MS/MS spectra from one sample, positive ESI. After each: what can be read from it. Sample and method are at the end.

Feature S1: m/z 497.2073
Large (30-100%):
181.0264 197.0580 [C9H5N6+] 245.0944 [C12H18ClO3+] 314.1241 370.1868 [C19H24N5O3+] 371.1894 [C22H28ClN2O+] 401.2099 440.1323 441.1345
Medium (5-30%):
301.1571
Call: Ion formula probably C25H30ClN6O3+. A better scan would help confirm this. Estimated probability 0.77. Retention 4.4 min.

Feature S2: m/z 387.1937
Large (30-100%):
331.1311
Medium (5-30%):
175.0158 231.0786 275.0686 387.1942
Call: Mass differences fit C4H8 to 331.1311. Candidate ion formulas, none certain: C19H32O6P+, score 0.58; C24H28NaO3+, score 0.09. Under C19H32O6P+: fragment formulas: 331.1311 C15H24O6P+, 275.0686 C11H16O6P+, 231.0786 C10H16O4P+, 175.0158 C6H8O4P+. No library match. Retention 4.5 min.

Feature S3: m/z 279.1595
Large (30-100%):
149.0237 [C8H5O3+]
Medium (5-30%):
109.1010 [C8H13+] 279.1561
Small (0-5%):
95.0860 121.1006 123.0806 135.1171 219.1773 261.1848 261.2213
Call: [M+H]+ of C16H22O4; a weak lead is Dibutyl phthalate, CCCCOC(=O)c1ccccc1C(=O)OCCCC or something close to it. Estimated probability 0.51. Retention 5.0 min.
Chance of each structure for C16H22O4 [M+H]+: 0.51 Dibutyl phthalate, CCCCOC(=O)c1ccccc1C(=O)OCCCC; 0.07 Diisobutyl phthalate, CC(C)COC(=O)c1ccccc1C(=O)OCC(C)C; 0.05 MEHP, CCCCC(CC)COC(=O)c1ccccc1C(=O)O; 0.37 not listed

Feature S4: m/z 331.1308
Large (30-100%):
175.0159 [C6H8O4P+] 331.1313 [C15H24O6P+ precursor]
Medium (5-30%):
101.0598 [C5H9O2+] 227.0476 [C10H12O4P+] 231.0788 [C10H16O4P+] 275.0688 [C11H16O6P+]
Small (0-5%):
181.0265
Call: Ion formula probably C15H24O6P+. Estimated probability 0.50. Retention 4.4 min.
Chance of each structure for C15H23O6P [M+H]+: 0.15 CCCCOP(=O)(OCC1(CO)COC1)Oc1ccccc1 (in silico); 0.85 not listed

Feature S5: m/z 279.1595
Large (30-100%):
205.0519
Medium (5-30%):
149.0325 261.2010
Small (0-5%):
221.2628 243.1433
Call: The ion is C16H23O4+. A better scan would help confirm this. Some main peaks are unassigned, so the spectrum may be mixed. Retention 5.0 min.

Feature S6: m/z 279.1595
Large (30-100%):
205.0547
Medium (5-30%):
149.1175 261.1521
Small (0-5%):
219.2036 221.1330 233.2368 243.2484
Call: Ion formula probably C16H23O4+. Some main peaks are unassigned, so the spectrum may be mixed. Retention 4.1 min.

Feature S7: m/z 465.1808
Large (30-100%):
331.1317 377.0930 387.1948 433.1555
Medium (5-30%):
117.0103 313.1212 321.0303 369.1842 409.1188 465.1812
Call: Mass differences fit CH4O to 433.1555, C4H8 to 409.1188. Candidate ion formulas, none certain: C20H35O8P2+, score 0.63. Top candidate: [M+H]+ of C20H34O8P2. Under C20H35O8P2+: main product ions: 433.1555 C19H31O7P2+, 409.1188 C16H27O8P2+, 377.0930 C15H23O7P2+, 369.1842 C19H30O5P+, 321.0303 C11H15O7P2+, 313.1212 C15H22O5P+. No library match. Retention 4.2 min.

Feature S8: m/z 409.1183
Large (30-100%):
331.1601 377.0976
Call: Reads as metal adduct ion. A better scan would help confirm this. Estimated probability 0.79. Retention 4.2 min.

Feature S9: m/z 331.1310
Large (30-100%):
175.0159 [C6H8O4P+] 331.1314 [C15H24O6P+ precursor]
Medium (5-30%):
101.0598 [C5H9O2+] 227.0475 [C10H12O4P+] 231.0788 [C10H16O4P+] 275.0688 [C11H16O6P+]
Small (0-5%):
181.0265 186.0586
Call: Ion formula probably C15H24O6P+. Estimated probability 0.50. Retention 4.3 min.
Chance of each structure for C15H23O6P [M+H]+: 0.15 CCCCOP(=O)(OCC1(CO)COC1)Oc1ccccc1 (in silico); 0.85 not listed

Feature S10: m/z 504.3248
Large (30-100%):
375.1729 [C21H28O4P+] 431.2353 [C25H36O4P+]
Medium (5-30%):
319.1103 [C17H20O4P+] 487.2982 [C29H44O4P+]
Small (0-5%):
217.0989
Call: Ion formula probably C29H47NO4P+. Estimated probability 0.59. Retention 5.1 min.
Chance of each structure for C29H43O4P [M+NH4]+: 0.47 CC(C)(C)c1cc2c(c(C(C)(C)C)c1)OP(=O)(O)Oc1c(cc(C(C)(C)C)cc1C(C)(C)C)C2; 0.53 not listed

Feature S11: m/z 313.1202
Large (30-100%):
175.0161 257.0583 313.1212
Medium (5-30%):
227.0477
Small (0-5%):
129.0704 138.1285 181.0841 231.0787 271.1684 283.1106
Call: Mass differences fit C4H8 to 257.0583. Candidate ion formulas, none certain: C15H22O5P+, score 0.71; C20H18NaO2+, score 0.09. Top candidate: [M+H]+ of C15H21O5P. Under C15H22O5P+: fragment formulas: 283.1106 C14H20O4P+, 257.0583 C11H14O5P+, 231.0787 C10H16O4P+, 227.0477 C10H12O4P+, 175.0161 C6H8O4P+, 129.0704 C10H9+. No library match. Retention 4.8 min.

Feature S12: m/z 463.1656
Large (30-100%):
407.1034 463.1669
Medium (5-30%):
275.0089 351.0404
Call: Mass differences fit C4H8 to 407.1034. Candidate ion formulas, none certain: C29H23N2O4+, score 0.46. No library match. Retention 4.1 min.

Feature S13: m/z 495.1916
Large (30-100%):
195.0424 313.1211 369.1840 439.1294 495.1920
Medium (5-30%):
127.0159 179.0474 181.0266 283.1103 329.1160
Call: Mass differences fit C4H8 to 439.1294. Candidate ion formulas, none certain: C21H37O9P2+, score 0.83. Top candidate: [M+H]+ of C21H36O9P2. Under C21H37O9P2+: main product ions: 439.1294 C17H29O9P2+, 369.1840 C19H30O5P+, 329.1160 C15H22O6P+, 313.1211 C15H22O5P+, 283.1103 C14H20O4P+, 195.0424 C6H12O5P+, 181.0266 C5H10O5P+, 179.0474 C6H12O4P+, 127.0159 C2H8O4P+. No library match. Retention 4.3 min.

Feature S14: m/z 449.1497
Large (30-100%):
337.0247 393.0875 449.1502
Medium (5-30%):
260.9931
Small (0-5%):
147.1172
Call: Mass differences fit C4H8 to 393.0875. Candidate ion formulas, none certain: C19H31O8P2+, score 0.45; C24H27NaO5P+, score 0.10. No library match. Retention 5.1 min.

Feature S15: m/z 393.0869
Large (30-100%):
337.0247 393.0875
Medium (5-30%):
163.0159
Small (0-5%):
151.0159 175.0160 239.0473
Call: Mass differences fit C4H8 to 337.0247. Candidate ion formulas, none certain: C15H23O8P2+, score 0.51; C20H19NaO5P+, score 0.12. Top candidate: [M+H]+ of C15H22O8P2. Under C15H23O8P2+: main product ions: 337.0247 C11H15O8P2+, 163.0159 C5H8O4P+. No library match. Retention 4.8 min.

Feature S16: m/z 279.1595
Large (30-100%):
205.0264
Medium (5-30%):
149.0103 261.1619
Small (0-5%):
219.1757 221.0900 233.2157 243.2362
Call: The ion is C16H23O4+. A better scan would help confirm this. Some main peaks are unassigned, so the spectrum may be mixed. Retention 4.8 min.

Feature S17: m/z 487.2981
Large (30-100%):
375.1732 [C21H28O4P+]
Medium (5-30%):
319.1102 [C17H20O4P+] 431.2356 [C25H36O4P+]
Call: Tentatively CC(C)(C)c1cc2c(c(C(C)(C)C)c1)OP(=O)(O)Oc1c(cc(C(C)(C)C)cc1C(C)(C)C)C2 (C29H43O4P, [M+H]+). Likely class: Organic phosphoric acids and derivatives. Estimated probability 0.54. Retention 5.2 min.
Chance of each structure for C29H43O4P [M+H]+: 0.54 CC(C)(C)c1cc2c(c(C(C)(C)C)c1)OP(=O)(O)Oc1c(cc(C(C)(C)C)cc1C(C)(C)C)C2; 0.04 CC(C)(C)c1ccc2c(C(C)(C)C)c1Cc1c(C(C)(C)C)ccc(c1C(C)(C)C)OP(=O)(O)O2; 0.04 COP1(=O)Oc2c(cc(C(C)(C)C)cc2C(C)(C)C)-c2cc(C(C)(C)C)cc(C(C)(C)C)c2O1; 0.04 CC(C)(C)c1cc2c(c(C(C)(C)C)c1)Cc1c(cc(C(C)(C)C)cc1C(C)(C)C)OP(=O)(O)O2; 0.34 not listed

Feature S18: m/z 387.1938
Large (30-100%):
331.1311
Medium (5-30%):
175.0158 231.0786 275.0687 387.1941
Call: Mass differences fit C4H8 to 331.1311. Candidate ion formulas, none certain: C19H32O6P+, score 0.58; C24H28NaO3+, score 0.09. Under C19H32O6P+: fragment formulas: 331.1311 C15H24O6P+, 275.0687 C11H16O6P+, 231.0786 C10H16O4P+, 175.0158 C6H8O4P+. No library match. Retention 4.3 min.

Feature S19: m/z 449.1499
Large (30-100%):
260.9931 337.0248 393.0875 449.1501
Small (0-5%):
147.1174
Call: Mass differences fit C4H8 to 393.0875. Candidate ion formulas, none certain: C19H31O8P2+, score 0.43; C24H27NaO5P+, score 0.09. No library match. Retention 4.9 min.

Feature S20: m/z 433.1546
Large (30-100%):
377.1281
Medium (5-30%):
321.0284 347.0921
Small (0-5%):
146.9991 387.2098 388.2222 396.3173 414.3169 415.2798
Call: Candidate ion formulas, none certain: C21H26N2O6P+, score 0.10. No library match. Retention 4.4 min.

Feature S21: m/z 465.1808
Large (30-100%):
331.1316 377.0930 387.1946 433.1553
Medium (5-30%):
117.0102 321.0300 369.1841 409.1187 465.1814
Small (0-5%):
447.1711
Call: Mass differences fit CH4O to 433.1553, C4H8 to 409.1187. Candidate ion formulas, none certain: C20H35O8P2+, score 0.66. Top candidate: [M+H]+ of C20H34O8P2. Under C20H35O8P2+: assigned ions: 447.1711 C20H33O7P2+, 433.1553 C19H31O7P2+, 409.1187 C16H27O8P2+, 377.0930 C15H23O7P2+, 369.1841 C19H30O5P+, 321.0300 C11H15O7P2+. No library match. Retention 4.3 min.

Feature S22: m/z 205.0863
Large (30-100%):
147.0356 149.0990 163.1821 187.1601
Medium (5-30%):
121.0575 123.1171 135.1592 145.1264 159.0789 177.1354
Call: Ion formula probably C12H13O3+. A better scan would help confirm this. Some main peaks are unassigned, so the spectrum may be mixed. Retention 4.9 min.

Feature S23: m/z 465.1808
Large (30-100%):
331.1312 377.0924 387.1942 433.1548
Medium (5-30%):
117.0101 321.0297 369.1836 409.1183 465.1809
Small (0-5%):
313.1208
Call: Mass differences fit CH4O to 433.1548, C4H8 to 409.1183. Candidate ion formulas, none certain: C20H35O8P2+, score 0.66. Top candidate: [M+H]+ of C20H34O8P2. Under C20H35O8P2+: fragment formulas: 433.1548 C19H31O7P2+, 409.1183 C16H27O8P2+, 377.0924 C15H23O7P2+, 369.1836 C19H30O5P+, 321.0297 C11H15O7P2+, 313.1208 C15H22O5P+. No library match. Retention 4.5 min.

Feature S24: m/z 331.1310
Large (30-100%):
175.0159 [C6H8O4P+] 331.1313 [C15H24O6P+ precursor]
Medium (5-30%):
101.0598 [C5H9O2+] 227.0475 [C10H12O4P+] 231.0787 [C10H16O4P+] 275.0688 [C11H16O6P+]
Small (0-5%):
181.0266
Call: Ion formula probably C15H24O6P+. Estimated probability 0.50. Retention 4.6 min.
Chance of each structure for C15H23O6P [M+H]+: 0.15 CCCCOP(=O)(OCC1(CO)COC1)Oc1ccccc1 (in silico); 0.85 not listed

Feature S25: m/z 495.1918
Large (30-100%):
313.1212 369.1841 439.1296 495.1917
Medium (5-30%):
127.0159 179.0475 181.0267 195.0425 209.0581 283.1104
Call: Mass differences fit C4H8 to 439.1296. Candidate ion formulas, none certain: C21H37O9P2+, score 0.83. Top candidate: [M+H]+ of C21H36O9P2. Under C21H37O9P2+: fragments: 439.1296 C17H29O9P2+, 369.1841 C19H30O5P+, 313.1212 C15H22O5P+, 283.1104 C14H20O4P+, 209.0581 C7H14O5P+, 195.0425 C6H12O5P+, 181.0267 C5H10O5P+, 179.0475 C6H12O4P+, 127.0159 C2H8O4P+. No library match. Retention 4.2 min.

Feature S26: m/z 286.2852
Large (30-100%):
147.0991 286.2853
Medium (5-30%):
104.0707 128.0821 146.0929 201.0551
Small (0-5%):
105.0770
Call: No confident formula. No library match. Retention 4.1 min.

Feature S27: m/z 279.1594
Large (30-100%):
149.0238 [C8H5O3+]
Medium (5-30%):
137.0966 [C9H13O+] 209.0968 [C15H13O+] 223.0762 251.0709 279.1561
Small (0-5%):
109.1017 123.1174 261.1866 261.2224
Call: C16H23O4+; most likely C16H22O4 as [M+H]+. No structure assigned. Likely class: Benzene and substituted derivatives. Estimated probability 0.92. Retention 4.7 min.
Chance of each structure for C16H22O4 [M+H]+: 0.30 Dibutyl phthalate, CCCCOC(=O)c1ccccc1C(=O)OCCCC; 0.07 Diisobutyl phthalate, CC(C)COC(=O)c1ccccc1C(=O)OCC(C)C; 0.05 MEHP, CCCCC(CC)COC(=O)c1ccccc1C(=O)O; 0.58 not listed

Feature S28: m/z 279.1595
Large (30-100%):
149.0237 [C8H5O3+]
Medium (5-30%):
261.1853 279.1571 [C16H23O4+ precursor]
Small (0-5%):
95.0858 109.0648 123.0803 123.1171 135.1172 137.0969 261.1495 [C16H21O3+]
Call: C16H23O4+; most likely C16H22O4 as [M+H]+. No structure assigned. Estimated probability 0.95. Retention 4.1 min.
Chance of each structure for C16H22O4 [M+H]+: 0.30 Dibutyl phthalate, CCCCOC(=O)c1ccccc1C(=O)OCCCC; 0.07 Diisobutyl phthalate, CC(C)COC(=O)c1ccccc1C(=O)OCC(C)C; 0.05 MEHP, CCCCC(CC)COC(=O)c1ccccc1C(=O)O; 0.58 not listed

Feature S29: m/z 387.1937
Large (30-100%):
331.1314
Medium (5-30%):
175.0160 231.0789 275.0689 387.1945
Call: Mass differences fit C4H8 to 331.1314. Candidate ion formulas, none certain: C19H32O6P+, score 0.58; C24H28NaO3+, score 0.09. Under C19H32O6P+: assigned ions: 331.1314 C15H24O6P+, 275.0689 C11H16O6P+, 231.0789 C10H16O4P+, 175.0160 C6H8O4P+. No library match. Retention 4.7 min.

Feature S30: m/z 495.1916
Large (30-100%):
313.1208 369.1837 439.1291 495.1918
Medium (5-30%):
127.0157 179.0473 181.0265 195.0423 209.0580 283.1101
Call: Mass differences fit C4H8 to 439.1291. Candidate ion formulas, none certain: C21H37O9P2+, score 0.83. Top candidate: [M+H]+ of C21H36O9P2. Under C21H37O9P2+: fragment formulas: 439.1291 C17H29O9P2+, 369.1837 C19H30O5P+, 313.1208 C15H22O5P+, 283.1101 C14H20O4P+, 209.0580 C7H14O5P+, 195.0423 C6H12O5P+, 181.0265 C5H10O5P+, 179.0473 C6H12O4P+, 127.0157 C2H8O4P+. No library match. Retention 4.5 min.

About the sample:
Instrument: LTQ Velos ETD
Preparation in this study: Modified Folch (MPLEx) extraction of 200 µL CSF; lipids reconstituted in methanol, CSH C18 UPLC, Velos-ETD Orbitrap, positive mode, HCD and CID fragmentation.
Method: lipidomics LC-MS/MS positive mode
Run type: pooled QC
Title: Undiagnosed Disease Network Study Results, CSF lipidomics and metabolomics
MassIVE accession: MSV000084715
